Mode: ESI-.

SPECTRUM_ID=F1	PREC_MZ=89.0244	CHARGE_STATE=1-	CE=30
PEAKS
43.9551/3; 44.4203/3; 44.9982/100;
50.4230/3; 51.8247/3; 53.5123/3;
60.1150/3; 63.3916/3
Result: The ion is C3H5O3-. A better scan would help confirm this. Estimated probability 0.98. It comes off at 310 s.
Assigned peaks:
- 44.9982 CHO2- loss of C2H4O

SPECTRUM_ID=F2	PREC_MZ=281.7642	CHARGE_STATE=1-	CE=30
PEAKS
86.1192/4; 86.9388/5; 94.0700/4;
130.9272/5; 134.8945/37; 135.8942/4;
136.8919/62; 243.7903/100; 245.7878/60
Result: Reads as inorganic or metal-containing ion. Estimated probability 0.80. It comes off at 448 s.

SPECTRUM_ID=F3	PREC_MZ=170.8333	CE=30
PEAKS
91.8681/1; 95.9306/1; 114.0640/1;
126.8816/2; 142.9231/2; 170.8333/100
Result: Reads as inorganic or metal-containing ion. Estimated probability 0.65. It comes off at 445 s.

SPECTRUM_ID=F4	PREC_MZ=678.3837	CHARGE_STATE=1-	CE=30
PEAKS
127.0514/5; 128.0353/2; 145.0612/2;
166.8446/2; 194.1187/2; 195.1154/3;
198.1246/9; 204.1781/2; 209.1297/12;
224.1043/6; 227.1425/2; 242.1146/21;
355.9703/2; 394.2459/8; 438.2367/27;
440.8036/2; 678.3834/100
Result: Best ion formula, uncertain: C32H52N7O9-. Estimated probability 0.64. It comes off at 231 s.
Assigned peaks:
- 678.3834 C32H52N7O9- precursor
- 438.2367 C20H32N5O6-
- 242.1146 C10H16N3O4-
- 224.1043 C10H14N3O3-
- 209.1297 C11H17N2O2-
- 198.1246 C9H16N3O2-
- 194.1187 C11H16NO2-
- 145.0612 C5H9N2O3-
- 128.0353 C5H6NO3-
- 127.0514 C5H7N2O2-
Candidates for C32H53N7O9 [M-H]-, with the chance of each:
- CCCCC=CCCCCCCCC(=O)NC(CC(N)=O)C(=O)NC(CC(N)=O)C(=O)N1CCCC1C(=O)NC(CCC(N)=O)C(=O)O (in silico), p=10%
- none of these, p=90%

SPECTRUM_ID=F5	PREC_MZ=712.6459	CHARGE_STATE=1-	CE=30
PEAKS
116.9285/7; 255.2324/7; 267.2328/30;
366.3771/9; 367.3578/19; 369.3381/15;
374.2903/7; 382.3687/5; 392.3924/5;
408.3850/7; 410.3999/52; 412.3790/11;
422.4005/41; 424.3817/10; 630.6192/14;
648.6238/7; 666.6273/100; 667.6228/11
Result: The ion is C43H86NO6-. Estimated probability 1.00. It comes off at 417 s.
Assigned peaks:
- 667.6228 C42H83O5- loss of CH3NO
- 630.6192 C42H80NO2- loss of CH6O4
- 422.4005 C27H52NO2-
- 412.3790 C25H50NO3-
- 410.3999 C26H52NO2-
- 408.3850 C26H50NO2-
- 382.3687 C24H48NO2-
- 374.2903 C20H40NO5-
- 369.3381 C23H45O3-
- 367.3578 C24H47O2-
- 267.2328 C17H31O2-
- 255.2324 C16H31O2-

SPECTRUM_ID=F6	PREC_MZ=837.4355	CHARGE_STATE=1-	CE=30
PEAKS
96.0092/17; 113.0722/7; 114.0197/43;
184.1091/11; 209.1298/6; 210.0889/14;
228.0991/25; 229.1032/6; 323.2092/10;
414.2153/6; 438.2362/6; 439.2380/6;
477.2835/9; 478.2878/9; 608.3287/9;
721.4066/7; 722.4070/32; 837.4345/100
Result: Ion C41H58N9O10-, likely [M-H]- of C41H59N9O10; structure open. What was isolated is the M+1 isotope of that ion. Estimated probability 0.87. It comes off at 217 s.

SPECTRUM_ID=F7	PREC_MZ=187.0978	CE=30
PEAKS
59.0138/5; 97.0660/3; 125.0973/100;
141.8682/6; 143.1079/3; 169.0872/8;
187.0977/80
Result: The ion is C9H15O4-. A better scan would help confirm this. Estimated probability 0.91. It comes off at 238 s.
Assigned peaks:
- 187.0977 C9H15O4- precursor
- 169.0872 C9H13O3- loss of H2O
- 125.0973 C8H13O- loss of CH2O3
- 59.0138 C2H3O2-
Candidates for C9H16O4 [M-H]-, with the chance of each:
- Azelaic acid, O=C(O)CCCCCCCC(=O)O, p=19%
- none of these, p=81%

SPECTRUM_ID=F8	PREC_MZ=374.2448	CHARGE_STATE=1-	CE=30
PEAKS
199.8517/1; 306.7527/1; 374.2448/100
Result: The ion is C21H32N3O3-. Another ion of the same compound would help confirm this. It comes off at 312 s.

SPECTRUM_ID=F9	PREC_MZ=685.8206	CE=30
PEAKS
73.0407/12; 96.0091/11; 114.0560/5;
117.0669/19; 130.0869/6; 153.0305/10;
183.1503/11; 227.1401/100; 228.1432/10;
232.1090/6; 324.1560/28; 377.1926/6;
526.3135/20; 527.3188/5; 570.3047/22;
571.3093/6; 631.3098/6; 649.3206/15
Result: By mass alone: 153.0305 C6H5N2O3-, 130.0869 C6H12NO2-, 117.0669 C4H9N2O2-, 114.0560 C5H8NO2-, 96.0091 C4H2NO2-, 73.0407 C2H5N2O-. The spectrum may be mixed. It comes off at 223 s.

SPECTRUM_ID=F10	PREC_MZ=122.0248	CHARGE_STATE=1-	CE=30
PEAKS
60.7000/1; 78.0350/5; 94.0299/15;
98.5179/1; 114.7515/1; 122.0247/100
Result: Ion C6H4NO2-, likely [M-H]- of C6H5NO2; structure open. Estimated probability 0.99. It comes off at 238 s.
Assigned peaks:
- 122.0247 C6H4NO2- precursor
- 94.0299 C5H4NO- loss of CO
- 78.0350 C5H4N- loss of CO2
Candidates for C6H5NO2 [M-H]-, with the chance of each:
- Isonicotinic acid, O=C(O)c1ccncc1, p=30%
- nicotinic acid, O=C(O)c1cccnc1, p=18%
- Picolinic acid, O=C(O)c1ccccn1, p=14%
- 1,4-dihydrofuro[3,4-b]pyrrol-6-one, O=C1OCc2cc[nH]c21, p=7%
- 3,4-dihydrofuro[3,2-b]pyrrol-2-one, O=C1Cc2[nH]ccc2O1, p=6%
- none of these, p=25%

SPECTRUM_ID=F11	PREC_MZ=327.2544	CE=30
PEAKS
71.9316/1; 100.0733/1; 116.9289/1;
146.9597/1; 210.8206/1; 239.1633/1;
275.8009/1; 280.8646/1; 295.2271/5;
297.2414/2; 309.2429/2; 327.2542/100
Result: The ion is C19H35O4-. It comes off at 332 s.

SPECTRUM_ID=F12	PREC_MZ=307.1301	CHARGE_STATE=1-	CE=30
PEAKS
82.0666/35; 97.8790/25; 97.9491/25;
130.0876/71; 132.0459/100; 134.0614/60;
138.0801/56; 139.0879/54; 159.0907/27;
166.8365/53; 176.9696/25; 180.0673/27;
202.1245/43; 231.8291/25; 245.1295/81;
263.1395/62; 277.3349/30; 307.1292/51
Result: Mass differences fit CO2 to 263.1395. Tentative formulas, best first: C15H19N2O5- (56% of fragment height). Top candidate: [M-H]- of C15H20N2O5. Under C15H19N2O5-: fragment formulas: 263.1395 C14H19N2O3-, 245.1295 C14H17N2O2-, 202.1245 C13H16NO-, 180.0673 C9H10NO3-, 139.0879 C7H11N2O-, 134.0614 C8H8NO-, 132.0459 C8H6NO-, 130.0876 C6H12NO2-, 82.0666 C5H8N-. It comes off at 256 s.

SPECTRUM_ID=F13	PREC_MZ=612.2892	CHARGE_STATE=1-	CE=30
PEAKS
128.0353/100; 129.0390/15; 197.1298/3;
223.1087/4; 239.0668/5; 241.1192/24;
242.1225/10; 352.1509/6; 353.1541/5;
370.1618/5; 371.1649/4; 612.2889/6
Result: Ion C27H42N5O11-, likely [M-H]- of C27H43N5O11; structure open. Likely class: Polypeptides. Estimated probability 0.89. It comes off at 229 s.
Assigned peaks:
- 612.2889 C27H42N5O11- precursor
- 370.1618 C16H24N3O7-
- 352.1509 C16H22N3O6-
- 241.1192 C11H17N2O4-
- 239.0668 C10H11N2O5-
- 223.1087 C11H15N2O3-
- 128.0353 C5H6NO3-

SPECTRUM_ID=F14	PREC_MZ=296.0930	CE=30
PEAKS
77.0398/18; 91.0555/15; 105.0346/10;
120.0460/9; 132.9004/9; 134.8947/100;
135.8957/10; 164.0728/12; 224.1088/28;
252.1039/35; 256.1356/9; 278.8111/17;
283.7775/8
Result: Best ion formula, uncertain: C17H14NO4-. It comes off at 284 s.

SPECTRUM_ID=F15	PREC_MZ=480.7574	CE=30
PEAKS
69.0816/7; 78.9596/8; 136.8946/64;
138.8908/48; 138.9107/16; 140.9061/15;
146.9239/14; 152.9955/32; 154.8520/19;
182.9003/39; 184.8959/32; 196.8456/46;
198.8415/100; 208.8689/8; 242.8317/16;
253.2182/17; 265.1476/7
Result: Reads as inorganic or metal-containing ion. Estimated probability 0.65. It comes off at 441 s.

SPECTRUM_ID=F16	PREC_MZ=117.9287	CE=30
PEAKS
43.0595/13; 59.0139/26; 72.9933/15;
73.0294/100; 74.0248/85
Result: No confident match or formula. It comes off at 480 s.

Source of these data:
Species: Lacticaseibacillus casei
Acquired on: Thermo Orbitrap Exploris 120
Study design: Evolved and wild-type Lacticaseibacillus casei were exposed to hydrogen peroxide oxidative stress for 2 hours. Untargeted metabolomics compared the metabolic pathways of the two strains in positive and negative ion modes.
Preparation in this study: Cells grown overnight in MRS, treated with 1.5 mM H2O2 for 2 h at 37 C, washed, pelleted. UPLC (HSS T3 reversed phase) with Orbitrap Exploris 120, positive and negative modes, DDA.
Run details: medium: MRS; dose: 1.5 mM; material: bacterial cells; treatment: hydrogen peroxide oxidative stress; time: 2 hours; genotype: wild type; method: negative ion mode, reversed phase
Data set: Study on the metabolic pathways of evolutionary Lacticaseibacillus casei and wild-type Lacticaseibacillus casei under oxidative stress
